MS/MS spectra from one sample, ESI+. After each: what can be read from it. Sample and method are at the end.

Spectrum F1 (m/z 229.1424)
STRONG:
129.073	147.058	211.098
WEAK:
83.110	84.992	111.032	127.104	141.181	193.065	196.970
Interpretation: The ion is C12H21O4+. A better scan would help confirm this. Some main peaks are unassigned, so the spectrum may be mixed. RT = 622 s

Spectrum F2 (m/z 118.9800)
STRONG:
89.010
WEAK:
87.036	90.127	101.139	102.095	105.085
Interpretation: Likely inorganic or metal-containing ion. A better scan would help confirm this. Estimated probability 0.78. RT = 622 s

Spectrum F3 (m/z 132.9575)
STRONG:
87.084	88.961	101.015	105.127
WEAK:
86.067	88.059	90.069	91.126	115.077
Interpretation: Likely inorganic or metal-containing ion. A better scan would help confirm this. Estimated probability 0.69. RT = 623 s

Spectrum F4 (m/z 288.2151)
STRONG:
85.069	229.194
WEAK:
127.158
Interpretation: Best ion formula, uncertain: C15H30NO4+. A better scan would help confirm this. Some main peaks are unassigned, so the spectrum may be mixed. RT = 623 s

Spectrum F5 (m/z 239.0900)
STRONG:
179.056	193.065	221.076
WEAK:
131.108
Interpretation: Best ion formula, uncertain: C12H15O5+. A better scan would help confirm this. Some main peaks are unassigned, so the spectrum may be mixed. RT = 623 s

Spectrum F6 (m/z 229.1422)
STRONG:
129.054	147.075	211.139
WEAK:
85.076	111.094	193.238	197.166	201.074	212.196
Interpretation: Best ion formula, uncertain: C12H21O4+. A better scan would help confirm this. Some main peaks are unassigned, so the spectrum may be mixed. RT = 623 s

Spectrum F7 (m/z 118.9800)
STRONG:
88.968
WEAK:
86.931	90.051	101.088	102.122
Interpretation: Likely inorganic or metal-containing ion. A better scan would help confirm this. Estimated probability 0.78. RT = 623 s

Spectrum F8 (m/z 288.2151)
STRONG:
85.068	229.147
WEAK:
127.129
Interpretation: Best ion formula, uncertain: C15H30NO4+. A better scan would help confirm this. Some main peaks are unassigned, so the spectrum may be mixed. RT = 624 s

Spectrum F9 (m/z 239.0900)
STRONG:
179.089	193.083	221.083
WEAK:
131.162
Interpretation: Likely siloxane background ion. Estimated probability 0.95. RT = 624 s

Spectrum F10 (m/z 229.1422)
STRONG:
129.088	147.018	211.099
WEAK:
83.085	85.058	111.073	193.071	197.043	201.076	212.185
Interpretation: Best ion formula, uncertain: C12H21O4+. A better scan would help confirm this. Some main peaks are unassigned, so the spectrum may be mixed. RT = 624 s

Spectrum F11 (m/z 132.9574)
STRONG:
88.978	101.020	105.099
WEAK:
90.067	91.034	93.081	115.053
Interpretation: Likely inorganic or metal-containing ion. A better scan would help confirm this. Estimated probability 0.75. RT = 624 s

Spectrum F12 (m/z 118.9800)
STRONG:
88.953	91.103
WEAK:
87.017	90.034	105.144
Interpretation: Likely inorganic or metal-containing ion. Estimated probability 0.80. RT = 624 s

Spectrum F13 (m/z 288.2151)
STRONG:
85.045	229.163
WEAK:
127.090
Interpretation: Best ion formula, uncertain: C15H30NO4+. A better scan would help confirm this. Some main peaks are unassigned, so the spectrum may be mixed. RT = 625 s

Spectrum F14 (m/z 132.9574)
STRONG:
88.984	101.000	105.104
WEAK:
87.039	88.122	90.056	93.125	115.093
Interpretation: Likely inorganic or metal-containing ion. A better scan would help confirm this. Estimated probability 0.72. RT = 625 s

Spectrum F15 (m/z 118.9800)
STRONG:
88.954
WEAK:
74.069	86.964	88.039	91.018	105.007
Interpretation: Likely inorganic or metal-containing ion. A better scan would help confirm this. Estimated probability 0.78. RT = 625 s

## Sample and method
Organism: Homo sapiens
Mass spectrometer: LTQ Orbitrap Velos (Thermo Scientific)
Study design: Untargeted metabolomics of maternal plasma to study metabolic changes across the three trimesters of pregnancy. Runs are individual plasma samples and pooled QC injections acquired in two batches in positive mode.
Material: maternal plasma
Study: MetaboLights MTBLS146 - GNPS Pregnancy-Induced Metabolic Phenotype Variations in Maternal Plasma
